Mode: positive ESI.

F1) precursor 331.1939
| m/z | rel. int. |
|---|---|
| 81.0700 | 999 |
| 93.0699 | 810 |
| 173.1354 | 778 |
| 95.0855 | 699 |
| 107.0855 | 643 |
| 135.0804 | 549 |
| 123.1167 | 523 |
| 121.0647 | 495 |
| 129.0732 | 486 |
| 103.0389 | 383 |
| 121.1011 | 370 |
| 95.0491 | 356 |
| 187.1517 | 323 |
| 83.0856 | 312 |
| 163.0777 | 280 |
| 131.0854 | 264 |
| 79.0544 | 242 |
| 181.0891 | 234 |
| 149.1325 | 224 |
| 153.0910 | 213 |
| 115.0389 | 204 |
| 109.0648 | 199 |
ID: Low-mass fragments fit 149.1325 C11H17+, 131.0854 C10H11+, 123.1167 C9H15+, 121.1011 C9H13+, 121.0647 C8H9O+, 115.0389 C5H7O3+, 109.0648 C7H9O+, 107.0855 C8H11+, 103.0389 C4H7O3+, 95.0855 C7H11+, 95.0491 C6H7O+, 93.0699 C7H9+, 83.0856 C6H11+, 81.0700 C6H9+, 79.0544 C6H7+. Eluted at 303 s.

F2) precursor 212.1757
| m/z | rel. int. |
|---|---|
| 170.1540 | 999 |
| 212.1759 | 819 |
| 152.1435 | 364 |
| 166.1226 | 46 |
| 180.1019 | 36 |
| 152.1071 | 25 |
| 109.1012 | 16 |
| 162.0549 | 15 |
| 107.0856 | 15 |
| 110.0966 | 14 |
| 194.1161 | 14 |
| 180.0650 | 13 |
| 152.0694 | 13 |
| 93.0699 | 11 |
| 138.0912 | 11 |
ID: Ion C11H22N3O+, likely [M+H]+ of C11H21N3O; structure open. Estimated probability 0.81. Eluted at 320 s.
Assigned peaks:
- 152.1435 C10H18N+ (CH4N2O lost)
- 166.1226 C10H16NO+ (CH6N2 lost)
- 170.1540 C10H20NO+ (CH2N2 lost)
- 212.1759 precursor

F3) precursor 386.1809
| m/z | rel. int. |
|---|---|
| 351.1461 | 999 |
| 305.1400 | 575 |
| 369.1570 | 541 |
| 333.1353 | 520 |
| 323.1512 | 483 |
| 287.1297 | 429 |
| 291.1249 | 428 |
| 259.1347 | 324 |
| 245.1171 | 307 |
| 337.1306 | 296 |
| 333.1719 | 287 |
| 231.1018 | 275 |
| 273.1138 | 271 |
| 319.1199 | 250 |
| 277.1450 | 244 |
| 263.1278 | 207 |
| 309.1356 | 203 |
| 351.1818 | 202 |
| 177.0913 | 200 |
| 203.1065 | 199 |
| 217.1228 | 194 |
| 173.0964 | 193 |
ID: Composition C18H28NO8+; not identified further. A better scan would help confirm this. Eluted at 314 s.

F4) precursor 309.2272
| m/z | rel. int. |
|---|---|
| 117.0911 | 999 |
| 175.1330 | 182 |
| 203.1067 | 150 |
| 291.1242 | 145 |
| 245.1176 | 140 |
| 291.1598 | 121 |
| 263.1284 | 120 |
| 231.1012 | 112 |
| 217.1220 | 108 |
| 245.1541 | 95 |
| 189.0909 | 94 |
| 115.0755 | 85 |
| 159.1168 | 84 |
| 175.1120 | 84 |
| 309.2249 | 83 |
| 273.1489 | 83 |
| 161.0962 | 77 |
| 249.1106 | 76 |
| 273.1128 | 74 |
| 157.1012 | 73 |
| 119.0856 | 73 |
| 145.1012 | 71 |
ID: [M+H]+ of C15H32O6; a weak lead is PPG (5), CC(O)COC(C)COC(C)COC(C)COC(C)CO or something close to it. Estimated probability 0.56. Eluted at 330 s.
Assigned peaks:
- 115.0755 C6H11O2+
- 117.0911 C6H13O2+
- 119.0856 C9H11+
- 145.1012 C11H13+
- 157.1012 C12H13+
- 159.1168 C12H15+
- 161.0962 C11H13O+
- 175.1330 C9H19O3+
- 309.2249 precursor

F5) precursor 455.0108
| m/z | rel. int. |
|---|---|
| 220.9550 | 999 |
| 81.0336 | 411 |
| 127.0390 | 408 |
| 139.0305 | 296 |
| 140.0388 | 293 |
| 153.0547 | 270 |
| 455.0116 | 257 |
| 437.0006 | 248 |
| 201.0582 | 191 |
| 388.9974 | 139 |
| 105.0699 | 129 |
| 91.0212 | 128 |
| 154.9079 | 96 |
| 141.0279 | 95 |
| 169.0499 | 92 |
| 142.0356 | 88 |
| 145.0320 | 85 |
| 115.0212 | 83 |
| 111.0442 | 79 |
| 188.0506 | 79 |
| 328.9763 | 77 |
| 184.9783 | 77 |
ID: Losses from the precursor: H2O to 437.0006. Low-mass fragments fit 169.0499 C8H9O4+, 153.0547 C8H9O3+, 127.0390 C6H7O3+, 111.0442 C6H7O2+, 105.0699 C8H9+, 81.0336 C5H5O+. Eluted at 331 s.

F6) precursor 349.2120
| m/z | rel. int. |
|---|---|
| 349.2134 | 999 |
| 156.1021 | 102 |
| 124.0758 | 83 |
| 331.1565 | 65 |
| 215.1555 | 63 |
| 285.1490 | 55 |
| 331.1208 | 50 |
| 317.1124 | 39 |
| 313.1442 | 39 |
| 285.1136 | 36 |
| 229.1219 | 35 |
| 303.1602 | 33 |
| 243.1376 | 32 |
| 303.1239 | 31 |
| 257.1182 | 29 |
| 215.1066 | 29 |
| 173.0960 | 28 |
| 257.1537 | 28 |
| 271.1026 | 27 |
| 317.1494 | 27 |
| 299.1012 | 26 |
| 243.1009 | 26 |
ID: Tentative composition C19H29N2O4+. Estimated probability 0.50. Eluted at 301 s.
Assigned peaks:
- 124.0758 C7H10NO+
- 156.1021 C8H14NO2+
- 173.0960 C12H13O+
- 215.1066 C14H15O2+
- 215.1555 C14H19N2+
- 229.1219 C15H17O2+
- 243.1376 C16H19O2+
- 257.1182 C16H17O3+ (C3H12N2O lost)
- 257.1537 C17H21O2+ (C2H8N2O2 lost)
- 285.1490 C18H21O3+ (CH8N2O lost)
- 303.1602 C18H23O4+ (CH6N2 lost)
- 349.2134 precursor

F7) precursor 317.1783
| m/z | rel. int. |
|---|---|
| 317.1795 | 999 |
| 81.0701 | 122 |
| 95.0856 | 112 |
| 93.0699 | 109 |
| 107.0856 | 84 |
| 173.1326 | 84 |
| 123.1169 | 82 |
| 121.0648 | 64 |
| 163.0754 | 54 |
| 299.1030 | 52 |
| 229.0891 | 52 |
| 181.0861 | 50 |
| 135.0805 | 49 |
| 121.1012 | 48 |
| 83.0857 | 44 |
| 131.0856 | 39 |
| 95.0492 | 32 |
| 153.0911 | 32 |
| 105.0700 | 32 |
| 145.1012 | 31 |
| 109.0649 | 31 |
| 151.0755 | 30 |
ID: Ranked ion formulas (unconfirmed): C16H29O4S+, score 0.37. Low-mass fragments fit 173.1326 C13H17+, 153.0911 C9H13O2+, 145.1012 C11H13+, 131.0856 C10H11+, 123.1169 C9H15+, 121.1012 C9H13+, 109.0649 C7H9O+, 107.0856 C8H11+, 105.0700 C8H9+, 95.0856 C7H11+, 95.0492 C6H7O+, 93.0699 C7H9+, 83.0857 C6H11+, 81.0701 C6H9+. Eluted at 300 s.

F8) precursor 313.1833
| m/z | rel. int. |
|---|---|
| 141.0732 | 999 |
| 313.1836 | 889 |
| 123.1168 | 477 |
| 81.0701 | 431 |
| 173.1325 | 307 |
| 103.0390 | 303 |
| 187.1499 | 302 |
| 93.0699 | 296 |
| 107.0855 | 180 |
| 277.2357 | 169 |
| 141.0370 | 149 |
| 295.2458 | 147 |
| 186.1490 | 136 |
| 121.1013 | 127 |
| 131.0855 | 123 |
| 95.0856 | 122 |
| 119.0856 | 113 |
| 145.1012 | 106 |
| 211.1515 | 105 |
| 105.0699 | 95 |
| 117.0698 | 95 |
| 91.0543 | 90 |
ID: Ranked ion formulas (unconfirmed): C17H29O3S+, score 0.67. If C17H29O3S+: fragment formulas: 211.1515 C13H23S+, 173.1325 C13H17+, 145.1012 C11H13+, 141.0732 C8H13S+, 141.0370 C7H9OS+, 131.0855 C10H11+, 123.1168 C9H15+, 121.1013 C9H13+, 119.0856 C9H11+, 117.0698 C9H9+, 107.0855 C8H11+, 105.0699 C8H9+, 103.0390 C4H7O3+, 95.0856 C7H11+, 93.0699 C7H9+, 91.0543 C7H7+, 81.0701 C6H9+. Eluted at 305 s.

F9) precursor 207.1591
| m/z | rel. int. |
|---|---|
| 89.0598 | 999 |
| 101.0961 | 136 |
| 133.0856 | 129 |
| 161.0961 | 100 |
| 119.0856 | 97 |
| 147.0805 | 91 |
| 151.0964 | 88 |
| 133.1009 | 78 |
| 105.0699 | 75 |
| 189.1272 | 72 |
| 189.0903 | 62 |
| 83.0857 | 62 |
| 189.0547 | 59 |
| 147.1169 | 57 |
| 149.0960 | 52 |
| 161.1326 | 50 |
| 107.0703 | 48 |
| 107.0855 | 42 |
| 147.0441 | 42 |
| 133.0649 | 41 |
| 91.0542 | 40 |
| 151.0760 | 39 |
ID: [M+H]+ of C10H22O4; probably Triethylene glycol monobutyl ether, CCCCOCCOCCOCCO or a near isomer. Likely class: Organooxygen compounds. Estimated probability 0.73. Eluted at 318 s.
Assigned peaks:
- 83.0857 C6H11+
- 89.0598 C4H9O2+
- 91.0542 C7H7+
- 101.0961 C6H13O+
- 105.0699 C8H9+
- 107.0703 C4H11O3+
- 107.0855 C8H11+
- 119.0856 C9H11+ (CH12O4 lost)
- 133.0856 C6H13O3+ (C4H10O lost)
- 151.0964 C6H15O4+ (C4H8 lost)
Possible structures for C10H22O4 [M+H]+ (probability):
- Triethylene glycol monobutyl ether, CCCCOCCOCCOCCO: 19%
- none of these: 81%

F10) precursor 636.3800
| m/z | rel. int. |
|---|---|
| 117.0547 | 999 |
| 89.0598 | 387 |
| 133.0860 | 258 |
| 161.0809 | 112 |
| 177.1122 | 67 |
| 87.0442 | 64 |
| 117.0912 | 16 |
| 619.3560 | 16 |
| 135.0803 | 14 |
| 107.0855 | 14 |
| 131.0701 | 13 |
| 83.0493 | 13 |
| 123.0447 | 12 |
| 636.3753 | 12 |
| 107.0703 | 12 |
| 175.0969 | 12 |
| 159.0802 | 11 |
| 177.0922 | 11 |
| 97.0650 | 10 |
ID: [M+NH4]+ of C27H54O15, probably COC(=O)COCCOCCOCCOCCOCCOCCOCCOCCOCCOCCOCCOCCO. Likely class: Carboxylic acids and derivatives. Estimated probability 0.74. Eluted at 316 s.
Assigned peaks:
- 87.0442 C4H7O2+
- 89.0598 C4H9O2+ (*CCOCCO)
- 117.0547 C5H9O3+
- 133.0860 C6H13O3+ (*CCOCCOCCO)
- 161.0809 C7H13O4+
- 177.1122 C8H17O4+ (*CCOCCOCCOCCO)
- 636.3753 precursor
Possible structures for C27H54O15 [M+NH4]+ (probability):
- COC(=O)COCCOCCOCCOCCOCCOCCOCCOCCOCCOCCOCCOCCO: 74%
- O=C(O)CCOCCOCCOCCOCCOCCOCCOCCOCCOCCOCCOCCOCCO: 6%
- none of these: 20%

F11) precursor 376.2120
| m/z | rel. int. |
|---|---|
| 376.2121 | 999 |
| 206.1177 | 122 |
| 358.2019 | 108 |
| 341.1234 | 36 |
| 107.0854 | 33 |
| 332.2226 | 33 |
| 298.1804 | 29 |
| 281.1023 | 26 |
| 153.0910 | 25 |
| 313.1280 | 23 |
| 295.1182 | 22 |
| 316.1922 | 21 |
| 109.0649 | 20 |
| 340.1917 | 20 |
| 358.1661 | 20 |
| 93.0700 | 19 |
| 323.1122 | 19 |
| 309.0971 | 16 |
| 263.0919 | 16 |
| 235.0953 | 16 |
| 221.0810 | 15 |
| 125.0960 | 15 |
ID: Ion C21H30NO5+, likely [M+H]+ of C21H29NO5; structure open. Estimated probability 0.74. Eluted at 303 s.
Assigned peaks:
- 93.0700 C7H9+
- 107.0854 C8H11+
- 109.0649 C7H9O+
- 125.0960 C8H13O+
- 153.0910 C9H13O2+
- 206.1177 C12H16NO2+
- 221.0810 C12H13O4+
- 263.0919 C14H15O5+
- 298.1804 C19H24NO2+ (C2H6O3 lost)
- 332.2226 C20H30NO3+ (CO2 lost)
- 340.1917 C21H26NO3+ (2 H2O lost)
- 358.2019 C21H28NO4+ (H2O lost)
- 376.2121 precursor

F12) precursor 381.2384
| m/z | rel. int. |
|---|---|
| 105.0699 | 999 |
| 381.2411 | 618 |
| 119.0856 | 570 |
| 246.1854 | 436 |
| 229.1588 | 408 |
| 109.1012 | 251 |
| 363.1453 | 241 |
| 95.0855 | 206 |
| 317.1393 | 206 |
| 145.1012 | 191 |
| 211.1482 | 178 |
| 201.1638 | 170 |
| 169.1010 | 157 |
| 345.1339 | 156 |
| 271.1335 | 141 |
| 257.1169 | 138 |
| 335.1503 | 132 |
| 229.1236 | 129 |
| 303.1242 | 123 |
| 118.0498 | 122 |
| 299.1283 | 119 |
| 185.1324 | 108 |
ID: Ranked ion formulas (unconfirmed): C20H33N2O5+, score 0.30. Low-mass fragments fit 169.1010 C13H13+, 145.1012 C11H13+, 119.0856 C9H11+, 118.0498 C4H8NO3+, 109.1012 C8H13+, 105.0699 C8H9+, 95.0855 C7H11+. Eluted at 323 s.

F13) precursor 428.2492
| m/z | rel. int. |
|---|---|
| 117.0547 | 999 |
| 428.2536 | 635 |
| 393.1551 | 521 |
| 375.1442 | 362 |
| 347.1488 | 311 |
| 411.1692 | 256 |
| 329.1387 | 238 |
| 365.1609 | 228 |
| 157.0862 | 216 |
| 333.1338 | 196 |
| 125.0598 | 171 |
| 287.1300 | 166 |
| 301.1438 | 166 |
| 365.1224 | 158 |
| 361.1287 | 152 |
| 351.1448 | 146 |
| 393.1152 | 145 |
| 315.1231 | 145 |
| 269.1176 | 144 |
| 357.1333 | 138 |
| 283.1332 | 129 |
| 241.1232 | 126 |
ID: Low-mass fragments fit 157.0862 C8H13O3+, 125.0598 C7H9O2+, 117.0547 C5H9O3+. Eluted at 303 s.

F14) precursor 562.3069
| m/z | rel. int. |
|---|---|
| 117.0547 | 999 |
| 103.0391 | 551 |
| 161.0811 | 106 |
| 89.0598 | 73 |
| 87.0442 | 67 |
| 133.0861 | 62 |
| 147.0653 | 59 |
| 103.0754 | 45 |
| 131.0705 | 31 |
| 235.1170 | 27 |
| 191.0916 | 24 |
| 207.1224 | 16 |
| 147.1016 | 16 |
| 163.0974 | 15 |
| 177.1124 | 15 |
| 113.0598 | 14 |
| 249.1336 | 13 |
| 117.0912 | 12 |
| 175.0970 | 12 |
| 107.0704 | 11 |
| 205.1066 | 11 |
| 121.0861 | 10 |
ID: Tentatively COC(=O)COCCOCCOCCOCCOCCOCCOCCOCCOCCOCC(=O)O (C23H44O14, [M+NH4]+). Likely class: Carboxylic acids and derivatives. Estimated probability 0.63. Eluted at 305 s.
Assigned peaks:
- 87.0442 C4H7O2+
- 89.0598 C4H9O2+
- 103.0391 C4H7O3+
- 103.0754 C5H11O2+
- 117.0547 C5H9O3+
- 133.0861 C6H13O3+
- 147.0653 C6H11O4+
- 161.0811 C7H13O4+
Possible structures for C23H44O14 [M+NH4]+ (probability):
- COC(=O)COCCOCCOCCOCCOCCOCCOCCOCCOCCOCC(=O)O: 63%
- none of these: 37%

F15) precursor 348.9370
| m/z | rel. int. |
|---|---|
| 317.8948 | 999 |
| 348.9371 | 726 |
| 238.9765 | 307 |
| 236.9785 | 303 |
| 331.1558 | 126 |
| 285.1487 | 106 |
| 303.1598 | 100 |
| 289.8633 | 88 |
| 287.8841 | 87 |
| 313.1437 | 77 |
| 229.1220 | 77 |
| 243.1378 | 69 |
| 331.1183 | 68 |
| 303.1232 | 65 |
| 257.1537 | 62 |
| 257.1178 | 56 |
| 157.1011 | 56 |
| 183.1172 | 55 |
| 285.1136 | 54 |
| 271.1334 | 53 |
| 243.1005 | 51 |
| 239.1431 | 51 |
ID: Losses from the precursor: CH5N to 317.8948. Eluted at 313 s.

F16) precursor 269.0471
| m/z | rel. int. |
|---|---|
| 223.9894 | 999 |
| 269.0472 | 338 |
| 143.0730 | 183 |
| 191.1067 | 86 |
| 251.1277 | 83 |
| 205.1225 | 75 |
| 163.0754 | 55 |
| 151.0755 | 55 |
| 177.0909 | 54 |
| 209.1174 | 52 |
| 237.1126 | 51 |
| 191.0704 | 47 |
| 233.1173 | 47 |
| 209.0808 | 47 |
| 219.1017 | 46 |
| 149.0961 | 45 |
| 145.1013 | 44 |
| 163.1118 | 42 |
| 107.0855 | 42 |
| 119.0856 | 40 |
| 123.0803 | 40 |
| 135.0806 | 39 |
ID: Losses from the precursor: C2H7N to 223.9894. Low-mass fragments fit 151.0755 C9H11O2+. Eluted at 327 s.

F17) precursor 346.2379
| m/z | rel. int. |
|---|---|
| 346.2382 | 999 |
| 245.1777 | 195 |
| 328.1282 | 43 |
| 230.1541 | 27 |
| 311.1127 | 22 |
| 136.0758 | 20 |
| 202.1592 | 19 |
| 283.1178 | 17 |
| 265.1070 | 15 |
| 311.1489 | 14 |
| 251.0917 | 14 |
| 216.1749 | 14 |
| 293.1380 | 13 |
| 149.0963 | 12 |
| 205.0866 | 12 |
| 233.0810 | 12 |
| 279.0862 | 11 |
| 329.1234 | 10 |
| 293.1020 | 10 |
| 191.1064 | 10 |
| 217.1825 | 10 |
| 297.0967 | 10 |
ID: Tentative composition C21H32NO3+. A better scan would help confirm this. Estimated probability 0.74. Eluted at 299 s.
Assigned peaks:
- 136.0758 C8H10NO+
- 149.0963 C10H13O+
- 191.1064 C12H15O2+
- 202.1592 C14H20N+
- 205.0866 C12H13O3+
- 216.1749 C15H22N+
- 230.1541 C15H20NO+
- 245.1777 C16H23NO+•
- 346.2382 precursor

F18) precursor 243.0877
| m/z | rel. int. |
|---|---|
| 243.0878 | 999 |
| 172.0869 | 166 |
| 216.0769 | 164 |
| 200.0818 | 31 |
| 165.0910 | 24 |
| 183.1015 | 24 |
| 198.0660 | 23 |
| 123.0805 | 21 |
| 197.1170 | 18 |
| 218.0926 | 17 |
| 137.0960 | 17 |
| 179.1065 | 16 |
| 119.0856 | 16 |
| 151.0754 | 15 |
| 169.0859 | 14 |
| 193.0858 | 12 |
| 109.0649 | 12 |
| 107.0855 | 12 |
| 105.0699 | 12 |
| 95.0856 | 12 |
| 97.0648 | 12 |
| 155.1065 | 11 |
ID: [M+H]+ of C12H10N4O2; probably lumichrome, Cc1cc2nc3[nH]c(=O)[nH]c(=O)c3nc2cc1C or a near isomer. Likely class: Pteridines and derivatives. Estimated probability 0.89. Eluted at 317 s.
Assigned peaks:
- 105.0699 C8H9+
- 119.0856 C9H11+
- 172.0869 C10H10N3+ (C2HNO2 lost)
- 198.0660 C11H8N3O+ (CH3NO lost)
- 200.0818 C11H10N3O+ (HNCO lost)
- 216.0769 C11H10N3O2+ (HCN lost)
- 243.0878 precursor

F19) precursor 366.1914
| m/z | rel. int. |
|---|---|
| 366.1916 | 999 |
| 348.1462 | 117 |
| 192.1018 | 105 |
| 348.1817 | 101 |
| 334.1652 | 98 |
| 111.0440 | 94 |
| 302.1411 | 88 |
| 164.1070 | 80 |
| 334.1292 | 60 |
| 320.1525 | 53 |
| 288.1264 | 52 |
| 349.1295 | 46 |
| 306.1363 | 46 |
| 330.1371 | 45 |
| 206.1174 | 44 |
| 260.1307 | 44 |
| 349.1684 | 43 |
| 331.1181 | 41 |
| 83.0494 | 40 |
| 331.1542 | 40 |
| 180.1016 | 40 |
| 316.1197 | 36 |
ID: Tentative composition C19H28NO6+. A better scan would help confirm this. Estimated probability 0.81. Eluted at 298 s.
Assigned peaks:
- 83.0494 C5H7O+
- 111.0440 C6H7O2+
- 164.1070 C10H14NO+
- 180.1016 C10H14NO2+
- 192.1018 C11H14NO2+
- 206.1174 C12H16NO2+
- 331.1542 C19H23O5+ (H2O + NH3 lost)
- 334.1652 C18H24NO5+ (CH4O lost)
- 348.1817 C19H26NO5+ (H2O lost)
- 366.1916 precursor

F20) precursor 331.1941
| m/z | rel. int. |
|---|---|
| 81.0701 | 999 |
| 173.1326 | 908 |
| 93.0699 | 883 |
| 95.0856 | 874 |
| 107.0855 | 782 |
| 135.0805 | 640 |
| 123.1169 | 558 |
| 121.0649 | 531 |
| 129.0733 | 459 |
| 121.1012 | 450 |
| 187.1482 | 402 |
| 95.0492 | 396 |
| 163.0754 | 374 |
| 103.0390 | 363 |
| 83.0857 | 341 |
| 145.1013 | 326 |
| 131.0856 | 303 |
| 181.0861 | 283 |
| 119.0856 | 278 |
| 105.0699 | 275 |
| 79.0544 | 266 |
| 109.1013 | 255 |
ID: Ranked ion formulas (unconfirmed): C17H31O4S+, score 0.70. Top candidate: [M+H]+ of C17H30O4S. If C17H31O4S+: assigned ions: 187.1482 C14H19+, 181.0861 C10H13O3+, 173.1326 C13H17+, 163.0754 C10H11O2+, 145.1013 C11H13+, 135.0805 C9H11O+, 131.0856 C10H11+, 129.0733 C7H13S+, 123.1169 C9H15+, 121.1012 C9H13+, 121.0649 C8H9O+, 119.0856 C9H11+, 109.1013 C8H13+, 107.0855 C8H11+, 105.0699 C8H9+, 103.0390 C4H7O3+, 95.0856 C7H11+, 95.0492 C6H7O+, 93.0699 C7H9+, 83.0857 C6H11+, 81.0701 C6H9+, 79.0544 C6H7+. Eluted at 330 s.

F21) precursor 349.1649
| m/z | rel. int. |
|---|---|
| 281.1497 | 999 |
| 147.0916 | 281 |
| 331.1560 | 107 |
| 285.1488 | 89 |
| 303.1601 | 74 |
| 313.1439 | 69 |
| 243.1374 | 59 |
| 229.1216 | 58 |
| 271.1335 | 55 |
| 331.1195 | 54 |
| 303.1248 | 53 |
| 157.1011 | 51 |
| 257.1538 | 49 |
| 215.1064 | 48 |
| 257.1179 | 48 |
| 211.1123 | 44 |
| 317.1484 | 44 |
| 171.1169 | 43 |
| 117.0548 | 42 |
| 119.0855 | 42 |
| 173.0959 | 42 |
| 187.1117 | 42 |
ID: Ion C19H25O6+, likely [M+H]+ of C19H24O6; structure open. Much of the strong signal is not assigned to this ion. Eluted at 322 s.

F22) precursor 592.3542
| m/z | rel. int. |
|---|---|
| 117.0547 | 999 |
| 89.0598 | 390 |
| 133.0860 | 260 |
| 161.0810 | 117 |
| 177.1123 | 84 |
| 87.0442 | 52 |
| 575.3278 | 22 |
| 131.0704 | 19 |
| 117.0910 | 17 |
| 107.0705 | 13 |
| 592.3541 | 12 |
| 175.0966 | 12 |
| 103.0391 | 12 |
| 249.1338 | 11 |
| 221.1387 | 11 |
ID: [M+NH4]+ of C25H50O14, probably COC(=O)COCCOCCOCCOCCOCCOCCOCCOCCOCCOCCOCCO. Likely class: Carboxylic acids and derivatives. Estimated probability 0.74. Eluted at 307 s.
Assigned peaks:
- 87.0442 C4H7O2+
- 89.0598 C4H9O2+ (*CCOCCO)
- 117.0547 C5H9O3+
- 133.0860 C6H13O3+ (*CCOCCOCCO)
- 161.0810 C7H13O4+
- 177.1123 C8H17O4+ (*CCOCCOCCOCCO)
- 592.3541 precursor
Possible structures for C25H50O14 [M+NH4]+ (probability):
- COC(=O)COCCOCCOCCOCCOCCOCCOCCOCCOCCOCCOCCO: 74%
- none of these: 26%

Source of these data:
Source given for the study: environmental samples
MS platform: Q Exactive
Study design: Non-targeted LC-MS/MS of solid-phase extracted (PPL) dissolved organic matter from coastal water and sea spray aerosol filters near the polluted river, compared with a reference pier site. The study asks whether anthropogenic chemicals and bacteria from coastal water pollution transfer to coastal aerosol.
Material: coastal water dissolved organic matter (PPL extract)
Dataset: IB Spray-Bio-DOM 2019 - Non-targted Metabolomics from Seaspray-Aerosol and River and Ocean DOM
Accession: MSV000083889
